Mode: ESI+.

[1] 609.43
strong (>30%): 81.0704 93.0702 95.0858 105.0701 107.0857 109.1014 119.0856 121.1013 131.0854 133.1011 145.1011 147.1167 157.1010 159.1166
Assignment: Small ions: 159.1166 C12H15+, 157.1010 C12H13+, 147.1167 C11H15+, 145.1011 C11H13+, 131.0854 C10H11+, 119.0856 C9H11+, 109.1014 C8H13+, 107.0857 C8H11+, 105.0701 C8H9+, 95.0858 C7H11+, 93.0702 C7H9+, 81.0704 C6H9+. RT 521 s.

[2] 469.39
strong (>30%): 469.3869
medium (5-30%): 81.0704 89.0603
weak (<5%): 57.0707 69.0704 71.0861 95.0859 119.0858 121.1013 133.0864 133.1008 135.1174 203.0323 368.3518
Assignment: Small ions: 119.0858 C9H11+, 95.0859 C7H11+, 89.0603 C4H9O2+, 81.0704 C6H9+, 71.0861 C5H11+, 69.0704 C5H9+, 57.0707 C4H9+. Possible markers: 89.0603 (polyethylene glycol unit). RT 522 s.

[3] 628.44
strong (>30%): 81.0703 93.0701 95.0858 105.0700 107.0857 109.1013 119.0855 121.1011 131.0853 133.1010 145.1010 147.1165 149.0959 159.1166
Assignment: Small ions: 159.1166 C12H15+, 147.1165 C11H15+, 145.1010 C11H13+, 131.0853 C10H11+, 119.0855 C9H11+, 109.1013 C8H13+, 107.0857 C8H11+, 105.0700 C8H9+, 95.0858 C7H11+, 93.0701 C7H9+, 81.0703 C6H9+. RT 521 s.

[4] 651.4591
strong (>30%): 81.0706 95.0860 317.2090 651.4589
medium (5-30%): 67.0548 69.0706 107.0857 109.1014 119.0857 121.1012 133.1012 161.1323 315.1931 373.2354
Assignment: Small ions: 161.1323 C12H17+, 119.0857 C9H11+, 109.1014 C8H13+, 107.0857 C8H11+, 95.0860 C7H11+, 81.0706 C6H9+, 69.0706 C5H9+, 67.0548 C5H7+. RT 522 s.

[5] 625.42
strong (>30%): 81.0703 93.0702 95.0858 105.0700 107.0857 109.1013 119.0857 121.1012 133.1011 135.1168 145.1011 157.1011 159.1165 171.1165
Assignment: Small ions: 171.1165 C13H15+, 159.1165 C12H15+, 157.1011 C12H13+, 145.1011 C11H13+, 119.0857 C9H11+, 109.1013 C8H13+, 107.0857 C8H11+, 105.0700 C8H9+, 95.0858 C7H11+, 93.0702 C7H9+, 81.0703 C6H9+. RT 520 s.

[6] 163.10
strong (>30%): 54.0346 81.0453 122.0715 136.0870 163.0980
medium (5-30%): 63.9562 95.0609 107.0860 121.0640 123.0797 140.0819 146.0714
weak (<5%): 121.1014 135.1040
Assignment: Small ions: 122.0715 C6H8N3+, 107.0860 C8H11+, 95.0609 C5H7N2+, 81.0453 C4H5N2+, 54.0346 C3H4N+. RT 522 s.

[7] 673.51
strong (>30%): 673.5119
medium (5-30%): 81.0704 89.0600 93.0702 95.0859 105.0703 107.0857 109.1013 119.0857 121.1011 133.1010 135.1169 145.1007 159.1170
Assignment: Small ions: 159.1170 C12H15+, 145.1007 C11H13+, 119.0857 C9H11+, 109.1013 C8H13+, 107.0857 C8H11+, 105.0703 C8H9+, 95.0859 C7H11+, 93.0702 C7H9+, 89.0600 C4H9O2+, 81.0704 C6H9+. Possible markers: 89.0600 (polyethylene glycol unit). RT 521 s.

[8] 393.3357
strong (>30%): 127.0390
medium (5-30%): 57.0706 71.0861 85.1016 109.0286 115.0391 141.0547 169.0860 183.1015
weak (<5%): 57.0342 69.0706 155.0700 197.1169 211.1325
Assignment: Small ions: 115.0391 C5H7O3+, 109.0286 C6H5O2+, 85.1016 C6H13+, 71.0861 C5H11+, 57.0706 C4H9+. RT 523 s.

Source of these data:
Organism or sample type: Euphorbiaceae
Instrument: Q-Exactive Plus
Study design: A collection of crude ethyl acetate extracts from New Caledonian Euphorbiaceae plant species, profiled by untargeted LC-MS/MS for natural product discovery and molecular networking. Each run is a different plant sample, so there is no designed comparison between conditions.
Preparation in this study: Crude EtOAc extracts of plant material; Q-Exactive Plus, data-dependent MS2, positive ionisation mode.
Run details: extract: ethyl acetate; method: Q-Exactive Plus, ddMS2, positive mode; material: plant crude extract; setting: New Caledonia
Project: New Caledonian Euphorbiaceae part1
Keywords: euphorbiaceae, new-caledonia
Accession: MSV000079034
